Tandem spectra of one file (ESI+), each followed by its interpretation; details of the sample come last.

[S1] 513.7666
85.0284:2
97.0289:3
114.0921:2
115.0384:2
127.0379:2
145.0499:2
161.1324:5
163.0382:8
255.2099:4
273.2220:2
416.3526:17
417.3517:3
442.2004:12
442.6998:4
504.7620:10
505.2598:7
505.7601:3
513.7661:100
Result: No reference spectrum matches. No confident formula. Low-mass fragments fit 161.1324 C12H17+, 115.0384 C5H7O3+, 97.0289 C5H5O2+, 85.0284 C4H5O2+. Retention 4.6 min.

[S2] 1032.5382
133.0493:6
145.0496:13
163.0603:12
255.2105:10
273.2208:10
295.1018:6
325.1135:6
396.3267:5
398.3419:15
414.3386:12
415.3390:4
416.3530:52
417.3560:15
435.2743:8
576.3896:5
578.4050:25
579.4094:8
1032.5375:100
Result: Ion formula probably C50H82NO21+. Likely class: Steroids and steroid derivatives. Estimated probability 0.69. Retention 4.5 min.
Fragment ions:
133.0493: C5H9O4+
145.0496: C6H9O4+
163.0603: C6H11O5+
255.2105: C19H27+
273.2208: C19H29O+
295.1018: C11H19O9+
325.1135: C12H21O10+
396.3267: C27H42NO+
398.3419: C27H44NO+
416.3530: C27H46NO2+
435.2743: C25H39O6+
576.3896: C33H54NO7+
578.4050: C33H56NO7+
1032.5375: C50H82NO21+ precursor

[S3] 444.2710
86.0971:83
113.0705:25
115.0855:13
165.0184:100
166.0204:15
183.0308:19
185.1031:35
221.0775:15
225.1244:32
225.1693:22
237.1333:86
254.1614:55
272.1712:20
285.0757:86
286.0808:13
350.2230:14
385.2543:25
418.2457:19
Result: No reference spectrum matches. No confident formula. Low-mass fragments fit 113.0705 C5H9N2O+, 86.0971 C5H12N+. Retention 5.0 min.

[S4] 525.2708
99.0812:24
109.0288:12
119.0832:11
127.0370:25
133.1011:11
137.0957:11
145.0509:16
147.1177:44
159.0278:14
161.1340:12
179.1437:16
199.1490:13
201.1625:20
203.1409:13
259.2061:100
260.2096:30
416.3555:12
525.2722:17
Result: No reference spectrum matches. No confident formula. Low-mass fragments fit 133.1011 C10H13+, 109.0288 C6H5O2+. Retention 4.8 min.

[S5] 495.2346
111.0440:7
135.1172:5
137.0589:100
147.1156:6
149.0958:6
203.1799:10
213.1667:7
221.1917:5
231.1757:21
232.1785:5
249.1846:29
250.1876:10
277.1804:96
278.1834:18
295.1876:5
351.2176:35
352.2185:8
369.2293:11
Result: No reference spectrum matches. No confident formula. Low-mass fragments fit 135.1172 C10H15+, 111.0440 C6H7O2+. Retention 5.1 min.

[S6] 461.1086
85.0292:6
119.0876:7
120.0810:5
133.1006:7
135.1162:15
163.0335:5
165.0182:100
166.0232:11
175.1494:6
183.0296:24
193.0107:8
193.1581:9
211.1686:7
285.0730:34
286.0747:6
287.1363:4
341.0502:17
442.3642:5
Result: Ion formula probably C22H21O11+. A better scan would help confirm this. Estimated probability 0.78. Retention 4.4 min.
Fragment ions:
85.0292: C4H5O2+
133.1006: C10H13+
135.1162: C10H15+
165.0182: C8H5O4+
341.0502: C14H13O10+

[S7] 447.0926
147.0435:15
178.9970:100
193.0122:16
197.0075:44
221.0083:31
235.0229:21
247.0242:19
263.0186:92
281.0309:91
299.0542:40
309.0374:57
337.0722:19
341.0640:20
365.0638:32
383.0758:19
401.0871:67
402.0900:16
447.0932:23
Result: Likely formula C21H18O11 ([M+H]+, ion C21H19O11+). Estimated probability 0.80. Retention 4.3 min.
Fragment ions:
147.0435: C9H7O2+
193.0122: C9H5O5+
197.0075: C8H5O6+
235.0229: C11H7O6+
247.0242: C12H7O6+
263.0186: C12H7O7+
299.0542: C16H11O6+
309.0374: C17H9O6+
341.0640: C18H13O7+
365.0638: C20H13O7+ loss of CH6O4
383.0758: C20H15O8+ loss of CH2O2 + H2O
401.0871: C20H17O9+ loss of CH2O2
447.0932: C21H19O11+ precursor

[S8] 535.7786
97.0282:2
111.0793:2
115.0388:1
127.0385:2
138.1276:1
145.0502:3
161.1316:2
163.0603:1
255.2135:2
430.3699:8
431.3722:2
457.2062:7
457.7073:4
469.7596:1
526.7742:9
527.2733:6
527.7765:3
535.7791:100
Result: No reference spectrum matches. No confident formula. Low-mass fragments fit 161.1316 C12H17+, 138.1276 C9H16N+, 115.0388 C5H7O3+. Retention 4.7 min.

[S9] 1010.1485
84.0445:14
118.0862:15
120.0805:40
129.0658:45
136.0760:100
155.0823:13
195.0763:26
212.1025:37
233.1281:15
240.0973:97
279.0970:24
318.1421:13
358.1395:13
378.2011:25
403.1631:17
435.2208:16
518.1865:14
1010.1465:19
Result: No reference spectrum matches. No confident formula. Low-mass fragments fit 136.0760 C8H10NO+, 129.0658 C5H9N2O2+, 120.0805 C8H10N+, 118.0862 C5H12NO2+, 84.0445 C4H6NO+. Retention 4.8 min.

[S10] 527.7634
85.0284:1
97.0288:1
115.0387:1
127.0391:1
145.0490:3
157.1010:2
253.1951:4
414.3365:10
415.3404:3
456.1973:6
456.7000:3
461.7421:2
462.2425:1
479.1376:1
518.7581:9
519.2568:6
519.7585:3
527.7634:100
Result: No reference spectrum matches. No confident formula. Low-mass fragments fit 157.1010 C12H13+, 127.0391 C6H7O3+, 115.0387 C5H7O3+, 97.0288 C5H5O2+, 85.0284 C4H5O2+. Retention 4.5 min.

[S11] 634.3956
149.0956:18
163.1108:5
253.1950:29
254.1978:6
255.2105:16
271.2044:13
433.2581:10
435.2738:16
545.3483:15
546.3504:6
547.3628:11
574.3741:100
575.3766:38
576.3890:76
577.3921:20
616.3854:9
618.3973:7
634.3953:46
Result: Likely formula C35H55NO9 ([M+H]+, ion C35H56NO9+). Estimated probability 0.80. Retention 4.5 min.
Fragment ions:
149.0956: C10H13O+
163.1108: C11H15O+
253.1950: C19H25+
255.2105: C19H27+
271.2044: C19H27O+
433.2581: C25H37O6+
435.2738: C25H39O6+
545.3483: C32H49O7+ loss of C3H7NO2
547.3628: C32H51O7+ loss of C3H5NO2
574.3741: C33H52NO7+ loss of C2H4O2
576.3890: C33H54NO7+ loss of C2H2O2
616.3854: C35H54NO8+ loss of H2O
634.3953: C35H56NO9+ precursor
Possible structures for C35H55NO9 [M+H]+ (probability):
CC(=O)OC1CC(C)CNC12OC1CC3C4CC=C5CC(OC6OC(CO)C(O)C(O)C6O)CCC5(C)C4CCC3(C)C1C2C (in silico) 0.15
none of these 0.85

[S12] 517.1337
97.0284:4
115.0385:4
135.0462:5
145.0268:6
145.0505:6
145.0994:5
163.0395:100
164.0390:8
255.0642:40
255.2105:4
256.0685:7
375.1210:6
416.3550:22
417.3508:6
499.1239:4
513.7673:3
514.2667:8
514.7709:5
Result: Likely formula C25H24O12 ([M+H]+, ion C25H25O12+). Estimated probability 0.81. Retention 4.7 min.
Fragment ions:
163.0395: C9H7O3+
255.0642: C15H11O4+
375.1210: C23H19O5+
Possible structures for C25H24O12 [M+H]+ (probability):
Isochlorogenic acid A, O=C(C=Cc1ccc(O)c(O)c1)OC1CC(O)(C(=O)O)CC(OC(=O)C=Cc2ccc(O)c(O)c2)C1O 0.13
3,4-di-O-caffeoylquinic acid, O=C(C=Cc1ccc(O)c(O)c1)OC1CC(O)(C(=O)O)CC(O)C1OC(=O)C=Cc1ccc(O)c(O)c1 0.09
O=C(C=Cc1ccc(O)c(O)c1)OC1CC(O)(C(=O)O)CC(O)C1OC(=O)C=Cc1cc(O)cc(O)c1 0.07
O=C(C=Cc1cc(O)cc(O)c1)OC1CC(O)(C(=O)O)CC(OC(=O)C=Cc2ccc(O)c(O)c2)C1O 0.04
O=C(C=Cc1ccc(O)c(O)c1)OC1CCC(OC(=O)C=Cc2ccc(O)c(O)c2)(C(=O)O)C(O)C1O 0.04
none of these 0.63

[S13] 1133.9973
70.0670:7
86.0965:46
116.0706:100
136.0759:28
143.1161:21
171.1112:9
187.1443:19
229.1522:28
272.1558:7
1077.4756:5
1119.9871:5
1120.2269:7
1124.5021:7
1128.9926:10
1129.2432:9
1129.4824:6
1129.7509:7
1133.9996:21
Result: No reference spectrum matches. No confident formula. Low-mass fragments fit 136.0759 C8H10NO+, 116.0706 C5H10NO2+, 86.0965 C5H12N+. Retention 5.3 min.

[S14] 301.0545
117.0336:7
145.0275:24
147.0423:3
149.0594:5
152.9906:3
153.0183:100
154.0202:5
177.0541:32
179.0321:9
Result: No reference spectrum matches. Formula candidates: C11H10N4NaO5+, score 0.11. Retention 4.9 min.

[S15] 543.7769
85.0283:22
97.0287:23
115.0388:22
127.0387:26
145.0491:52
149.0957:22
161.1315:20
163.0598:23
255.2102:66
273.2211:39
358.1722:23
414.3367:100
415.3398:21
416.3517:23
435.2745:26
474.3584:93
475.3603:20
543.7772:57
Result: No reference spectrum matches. No confident formula. Low-mass fragments fit 161.1315 C12H17+, 115.0388 C5H7O3+, 97.0287 C5H5O2+, 85.0283 C4H5O2+. Retention 4.5 min.

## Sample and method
Source given for the study: food metagenome
Acquired on: maXis
Run details: food category: food_source_plant; material: Tomatoes_green_raw; setting: solid material, frozen; extract: ethanol-water (19:1); method: C18 reverse phase UHPLC, ESI positive, Bruker maXis impact HD
Project: GFOP - Food - Beverage - Data set 1
Accession: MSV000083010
